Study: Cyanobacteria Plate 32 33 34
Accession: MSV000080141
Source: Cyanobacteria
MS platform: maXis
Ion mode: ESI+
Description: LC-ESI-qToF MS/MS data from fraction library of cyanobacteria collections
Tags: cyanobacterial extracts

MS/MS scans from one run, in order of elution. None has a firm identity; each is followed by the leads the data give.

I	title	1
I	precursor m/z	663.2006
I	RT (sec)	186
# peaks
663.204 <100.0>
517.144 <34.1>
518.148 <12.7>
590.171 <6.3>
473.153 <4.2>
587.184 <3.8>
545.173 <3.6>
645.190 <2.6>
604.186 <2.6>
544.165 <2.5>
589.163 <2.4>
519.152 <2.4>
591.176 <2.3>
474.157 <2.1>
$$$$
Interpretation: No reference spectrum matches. Formula candidates: C23H40N2O18P+ (score 0.19, explains 100%); C25H35N4O17+ (score 0.17, explains 100%); C30H35N2O15+ (score 0.14, explains 96%). Precursor loses C6H10O4 to 517.144.

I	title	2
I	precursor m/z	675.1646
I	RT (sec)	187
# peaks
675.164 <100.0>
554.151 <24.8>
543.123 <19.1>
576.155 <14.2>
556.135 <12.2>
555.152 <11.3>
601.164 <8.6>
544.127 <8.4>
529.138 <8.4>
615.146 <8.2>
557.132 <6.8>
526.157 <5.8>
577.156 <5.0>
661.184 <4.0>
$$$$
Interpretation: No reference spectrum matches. No confident formula. Precursor loses C2H2O3 to 601.164, C5H8O4 to 543.123.

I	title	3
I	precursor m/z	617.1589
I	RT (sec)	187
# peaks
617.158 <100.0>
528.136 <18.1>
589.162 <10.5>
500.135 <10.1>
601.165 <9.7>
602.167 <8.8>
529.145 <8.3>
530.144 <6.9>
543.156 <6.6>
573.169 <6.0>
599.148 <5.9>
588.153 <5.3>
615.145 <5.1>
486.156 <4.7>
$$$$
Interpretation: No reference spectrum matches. No confident formula. Precursor loses H2O to 599.148, CO to 589.162, CO2 to 573.169, C2H2O3 to 543.156.
